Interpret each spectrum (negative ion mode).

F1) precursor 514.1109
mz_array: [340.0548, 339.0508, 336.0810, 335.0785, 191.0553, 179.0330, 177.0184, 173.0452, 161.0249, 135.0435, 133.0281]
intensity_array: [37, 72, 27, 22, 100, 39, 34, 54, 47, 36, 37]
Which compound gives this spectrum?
Likely formula C25H22O12 ([M-H]-, ion C25H21O12-). What was isolated is the M+1 isotope of that ion. It comes off at 4.0 min. Collision energy 30.

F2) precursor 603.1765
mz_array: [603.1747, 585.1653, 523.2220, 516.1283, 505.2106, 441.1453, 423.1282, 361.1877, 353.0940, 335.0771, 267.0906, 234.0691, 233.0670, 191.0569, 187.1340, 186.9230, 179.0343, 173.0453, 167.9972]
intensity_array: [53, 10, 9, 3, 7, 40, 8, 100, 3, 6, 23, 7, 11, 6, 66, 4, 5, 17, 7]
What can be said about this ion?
Likely formula C26H36O14S ([M-H]-, ion C26H35O14S-). It comes off at 4.1 min. Collision energy 30.
Peak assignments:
  m/z 173.0453 C7H9O5-
  m/z 179.0343 C9H7O4-
  m/z 187.1340 C10H19O3-
  m/z 233.0670 C9H13O7-
  m/z 267.0906 C10H19O6S-
  m/z 335.0771 C16H15O8-
  m/z 361.1877 C17H29O8-
  m/z 585.1653 C26H33O13S- (loss of H2O)
  m/z 603.1747 C26H35O14S- precursor

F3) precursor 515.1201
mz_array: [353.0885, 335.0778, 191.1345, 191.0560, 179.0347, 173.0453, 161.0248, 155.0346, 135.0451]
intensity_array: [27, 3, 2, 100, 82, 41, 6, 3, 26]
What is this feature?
Likely 3,4-di-O-caffeoylquinic acid, O=C(C=Cc1ccc(O)c(O)c1)OC1CC(O)(C(=O)O)CC(O)C1OC(=O)C=Cc1ccc(O)c(O)c1 (C25H24O12, [M-H]-). It comes off at 4.3 min. Collision energy 30.
Peak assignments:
  m/z 135.0451 C8H7O2- (*C=Cc1ccc(O)c(O)c1)
  m/z 161.0248 C9H5O3- (*C(=O)C=Cc1ccc(O)c(O)c1)
  m/z 173.0453 C7H9O5-
  m/z 179.0347 C9H7O4- caffeate
  m/z 191.0560 C7H11O6- quinate
  m/z 353.0885 C16H17O9- (loss of C9H6O3)
Ranked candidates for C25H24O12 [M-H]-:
  3,4-di-O-caffeoylquinic acid, O=C(C=Cc1ccc(O)c(O)c1)OC1CC(O)(C(=O)O)CC(O)C1OC(=O)C=Cc1ccc(O)c(O)c1 (0.70)
  Isochlorogenic acid A, O=C(C=Cc1ccc(O)c(O)c1)OC1CC(O)(C(=O)O)CC(OC(=O)C=Cc2ccc(O)c(O)c2)C1O (0.05)
  none of these (0.25)

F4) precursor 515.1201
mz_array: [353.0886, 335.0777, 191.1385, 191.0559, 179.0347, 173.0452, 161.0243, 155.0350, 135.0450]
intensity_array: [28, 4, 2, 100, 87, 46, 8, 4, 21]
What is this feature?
Likely 3,4-di-O-caffeoylquinic acid, O=C(C=Cc1ccc(O)c(O)c1)OC1CC(O)(C(=O)O)CC(O)C1OC(=O)C=Cc1ccc(O)c(O)c1 (C25H24O12, [M-H]-). It comes off at 4.3 min. Collision energy 30.
Peak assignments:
  m/z 135.0450 C8H7O2- (*C=Cc1ccc(O)c(O)c1)
  m/z 155.0350 C7H7O4-
  m/z 161.0243 C9H5O3- (*C(=O)C=Cc1ccc(O)c(O)c1)
  m/z 173.0452 C7H9O5-
  m/z 179.0347 C9H7O4- caffeate
  m/z 191.0559 C7H11O6- quinate
  m/z 353.0886 C16H17O9- (loss of C9H6O3)
Ranked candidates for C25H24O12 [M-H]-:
  3,4-di-O-caffeoylquinic acid, O=C(C=Cc1ccc(O)c(O)c1)OC1CC(O)(C(=O)O)CC(O)C1OC(=O)C=Cc1ccc(O)c(O)c1 (0.70)
  Isochlorogenic acid A, O=C(C=Cc1ccc(O)c(O)c1)OC1CC(O)(C(=O)O)CC(OC(=O)C=Cc2ccc(O)c(O)c2)C1O (0.05)
  none of these (0.25)

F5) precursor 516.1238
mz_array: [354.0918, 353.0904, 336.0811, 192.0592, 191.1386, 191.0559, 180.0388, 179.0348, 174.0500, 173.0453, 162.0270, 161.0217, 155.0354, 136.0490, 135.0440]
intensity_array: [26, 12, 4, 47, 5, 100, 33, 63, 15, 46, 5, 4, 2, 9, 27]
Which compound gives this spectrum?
Likely 3,4-di-O-caffeoylquinic acid, O=C(C=Cc1ccc(O)c(O)c1)OC1CC(O)(C(=O)O)CC(O)C1OC(=O)C=Cc1ccc(O)c(O)c1 (C25H24O12, [M-H]-). What was isolated is the M+1 isotope of that ion. It comes off at 4.3 min. Collision energy 30.

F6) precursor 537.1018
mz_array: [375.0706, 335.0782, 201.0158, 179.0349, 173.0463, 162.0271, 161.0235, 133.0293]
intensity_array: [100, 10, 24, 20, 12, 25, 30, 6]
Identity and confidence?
Ion formula probably C27H21O12-. It comes off at 4.4 min. Collision energy 30.
Peak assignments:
  m/z 133.0293 C8H5O2-
  m/z 161.0235 C9H5O3-
  m/z 179.0349 C9H7O4-
  m/z 335.0782 C16H15O8-
  m/z 375.0706 C18H15O9- (loss of C9H6O3)

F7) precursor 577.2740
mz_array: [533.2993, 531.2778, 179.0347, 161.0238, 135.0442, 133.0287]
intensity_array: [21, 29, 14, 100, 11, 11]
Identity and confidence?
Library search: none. Formula candidates: C31H40F3N2O3S- (100% of fragment height). It comes off at 4.4 min. Collision energy 30.

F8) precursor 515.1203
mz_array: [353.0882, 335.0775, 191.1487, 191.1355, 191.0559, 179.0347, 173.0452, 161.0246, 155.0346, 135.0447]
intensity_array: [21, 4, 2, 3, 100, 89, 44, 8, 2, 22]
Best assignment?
Likely 3,4-di-O-caffeoylquinic acid, O=C(C=Cc1ccc(O)c(O)c1)OC1CC(O)(C(=O)O)CC(O)C1OC(=O)C=Cc1ccc(O)c(O)c1 (C25H24O12, [M-H]-). It comes off at 4.5 min. Collision energy 30.
Peak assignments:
  m/z 135.0447 C8H7O2- (*C=Cc1ccc(O)c(O)c1)
  m/z 161.0246 C9H5O3- (*C(=O)C=Cc1ccc(O)c(O)c1)
  m/z 173.0452 C7H9O5-
  m/z 179.0347 C9H7O4- caffeate
  m/z 191.0559 C7H11O6- quinate
  m/z 353.0882 C16H17O9- (loss of C9H6O3)
Ranked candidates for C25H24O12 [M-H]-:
  3,4-di-O-caffeoylquinic acid, O=C(C=Cc1ccc(O)c(O)c1)OC1CC(O)(C(=O)O)CC(O)C1OC(=O)C=Cc1ccc(O)c(O)c1 (0.70)
  Isochlorogenic acid A, O=C(C=Cc1ccc(O)c(O)c1)OC1CC(O)(C(=O)O)CC(OC(=O)C=Cc2ccc(O)c(O)c2)C1O (0.05)
  none of these (0.25)

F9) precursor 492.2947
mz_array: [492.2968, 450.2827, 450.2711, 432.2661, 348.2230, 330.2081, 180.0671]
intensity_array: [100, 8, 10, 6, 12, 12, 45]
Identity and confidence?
Likely formula C27H43NO7 ([M-H]-, ion C27H42NO7-). A better scan would help confirm this. It comes off at 4.5 min. Collision energy 30.
Peak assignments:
  m/z 180.0671 C9H10NO3-
  m/z 330.2081 C20H28NO3- (loss of C7H14O4)
  m/z 492.2968 C27H42NO7- precursor

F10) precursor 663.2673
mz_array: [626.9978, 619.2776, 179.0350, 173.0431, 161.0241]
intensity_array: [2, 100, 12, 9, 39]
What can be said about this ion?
Likely formula C33H44O14 ([M-H]-, ion C33H43O14-). It comes off at 4.6 min. Collision energy 30.
Peak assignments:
  m/z 161.0241 C9H5O3-
  m/z 179.0350 C9H7O4-
  m/z 619.2776 C32H43O12- (loss of CO2)

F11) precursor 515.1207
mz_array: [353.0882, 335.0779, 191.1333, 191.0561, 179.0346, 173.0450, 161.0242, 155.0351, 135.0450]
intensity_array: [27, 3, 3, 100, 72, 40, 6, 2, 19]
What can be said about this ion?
Likely 3,4-di-O-caffeoylquinic acid, O=C(C=Cc1ccc(O)c(O)c1)OC1CC(O)(C(=O)O)CC(O)C1OC(=O)C=Cc1ccc(O)c(O)c1 (C25H24O12, [M-H]-). It comes off at 4.6 min. Collision energy 30.
Peak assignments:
  m/z 135.0450 C8H7O2- (*C=Cc1ccc(O)c(O)c1)
  m/z 161.0242 C9H5O3- (*C(=O)C=Cc1ccc(O)c(O)c1)
  m/z 173.0450 C7H9O5-
  m/z 179.0346 C9H7O4- caffeate
  m/z 191.0561 C7H11O6- quinate
  m/z 353.0882 C16H17O9- (loss of C9H6O3)
Ranked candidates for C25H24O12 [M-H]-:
  3,4-di-O-caffeoylquinic acid, O=C(C=Cc1ccc(O)c(O)c1)OC1CC(O)(C(=O)O)CC(O)C1OC(=O)C=Cc1ccc(O)c(O)c1 (0.70)
  Isochlorogenic acid A, O=C(C=Cc1ccc(O)c(O)c1)OC1CC(O)(C(=O)O)CC(OC(=O)C=Cc2ccc(O)c(O)c2)C1O (0.05)
  none of these (0.25)

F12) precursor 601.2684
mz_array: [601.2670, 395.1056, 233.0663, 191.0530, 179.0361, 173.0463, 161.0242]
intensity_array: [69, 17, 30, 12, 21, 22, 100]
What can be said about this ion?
Ion formula probably C32H41O11-. Another ion of the same compound would help confirm this. It comes off at 4.6 min. Collision energy 30.
Peak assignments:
  m/z 161.0242 C9H5O3-
  m/z 233.0663 C9H13O7-
  m/z 601.2670 C32H41O11- precursor

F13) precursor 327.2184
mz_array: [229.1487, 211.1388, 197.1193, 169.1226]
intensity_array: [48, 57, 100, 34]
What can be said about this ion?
Ion formula probably C18H31O5-. A better scan would help confirm this. It comes off at 4.7 min. Collision energy 30.

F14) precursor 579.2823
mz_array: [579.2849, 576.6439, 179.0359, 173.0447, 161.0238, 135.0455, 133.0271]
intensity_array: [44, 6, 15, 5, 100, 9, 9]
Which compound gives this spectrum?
Tentatively CC(C)C1(O)CCC2(C)C(OC3OC(COC(=O)C=Cc4ccc(O)c(O)c4)C(O)C(O)C3O)CCC(C)(O)C2C1 or a related isomer (C30H44O11, [M-H]-). It comes off at 4.7 min. Collision energy 30.
Peak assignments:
  m/z 135.0455 C8H7O2-
  m/z 161.0238 C9H5O3-
  m/z 173.0447 C7H9O5-
  m/z 579.2849 C30H43O11- precursor
Ranked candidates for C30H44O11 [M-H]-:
  CC(C)C1(O)CCC2(C)C(OC3OC(COC(=O)C=Cc4ccc(O)c(O)c4)C(O)C(O)C3O)CCC(C)(O)C2C1 (0.32)
  CC(C)C1CCC2(C)C(O)CCC(C)(O)C2C1OC1OC(COC(=O)C=Cc2ccc(O)c(O)c2)C(O)C(O)C1O (in silico) (0.04)
  none of these (0.64)

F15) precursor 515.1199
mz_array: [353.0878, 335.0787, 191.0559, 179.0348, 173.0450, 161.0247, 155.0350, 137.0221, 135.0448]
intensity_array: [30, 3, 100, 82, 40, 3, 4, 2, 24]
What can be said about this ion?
Likely 3,4-di-O-caffeoylquinic acid, O=C(C=Cc1ccc(O)c(O)c1)OC1CC(O)(C(=O)O)CC(O)C1OC(=O)C=Cc1ccc(O)c(O)c1 (C25H24O12, [M-H]-). It comes off at 4.7 min. Collision energy 30.
Peak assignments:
  m/z 135.0448 C8H7O2- (*C=Cc1ccc(O)c(O)c1)
  m/z 155.0350 C7H7O4-
  m/z 173.0450 C7H9O5-
  m/z 179.0348 C9H7O4- caffeate
  m/z 191.0559 C7H11O6- quinate
  m/z 353.0878 C16H17O9- (loss of C9H6O3)
Ranked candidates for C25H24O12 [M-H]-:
  3,4-di-O-caffeoylquinic acid, O=C(C=Cc1ccc(O)c(O)c1)OC1CC(O)(C(=O)O)CC(O)C1OC(=O)C=Cc1ccc(O)c(O)c1 (0.70)
  Isochlorogenic acid A, O=C(C=Cc1ccc(O)c(O)c1)OC1CC(O)(C(=O)O)CC(OC(=O)C=Cc2ccc(O)c(O)c2)C1O (0.05)
  none of these (0.25)

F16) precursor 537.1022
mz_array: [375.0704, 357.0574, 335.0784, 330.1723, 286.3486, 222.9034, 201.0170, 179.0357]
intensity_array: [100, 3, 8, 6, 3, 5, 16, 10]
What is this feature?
Likely 3,4-di-O-caffeoylquinic acid, O=C(C=Cc1ccc(O)c(O)c1)OC1CC(O)(C(=O)O)CC(O)C1OC(=O)C=Cc1ccc(O)c(O)c1 (C25H24O12, [M+Na-2H]-). Likely class: Organooxygen compounds. Another ion of the same compound would help confirm this. It comes off at 4.7 min. Collision energy 30.
Peak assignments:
  m/z 201.0170 C9H6NaO4-
  m/z 335.0784 C16H15O8-

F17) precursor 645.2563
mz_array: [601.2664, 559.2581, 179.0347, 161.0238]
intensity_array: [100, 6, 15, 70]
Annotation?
Ion formula probably C33H41O13-. It comes off at 4.8 min. Collision energy 30.
Peak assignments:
  m/z 161.0238 C9H5O3-
  m/z 179.0347 C9H7O4-
  m/z 601.2664 C32H41O11- (loss of CO2)

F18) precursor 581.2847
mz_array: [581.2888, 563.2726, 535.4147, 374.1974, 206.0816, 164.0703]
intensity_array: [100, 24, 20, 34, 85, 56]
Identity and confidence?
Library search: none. Formula candidates: C27H41N4O10- (86% of fragment height). Precursor loses H2O to 563.2726. It comes off at 4.8 min. Collision energy 30.

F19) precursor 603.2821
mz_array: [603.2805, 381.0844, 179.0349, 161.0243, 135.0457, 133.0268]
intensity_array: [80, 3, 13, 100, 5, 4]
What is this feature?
Ion formula probably C32H43O11-. It comes off at 4.8 min. Collision energy 30.
Peak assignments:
  m/z 135.0457 C8H7O2-
  m/z 161.0243 C9H5O3-
  m/z 179.0349 C9H7O4-
  m/z 603.2805 C32H43O11- precursor

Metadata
Organism: Ipomoea batatas
MS platform: Shimadzu LCMS-9030
Study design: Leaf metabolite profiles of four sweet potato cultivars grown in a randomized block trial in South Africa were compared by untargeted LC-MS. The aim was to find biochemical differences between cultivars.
Preparation in this study: Leaves ground in liquid nitrogen, extracted with 80% ice-cold methanol, sonicated, centrifuged, filtered (0.22 µm). Reversed-phase C18 UHPLC, Shimadzu LCMS-9030 qTOF, negative mode.
Sample: method: reversed-phase C18, negative mode, Shimadzu LCMS-9030 qTOF; material: leaves; extract: 80% methanol; strain: Jane
Project: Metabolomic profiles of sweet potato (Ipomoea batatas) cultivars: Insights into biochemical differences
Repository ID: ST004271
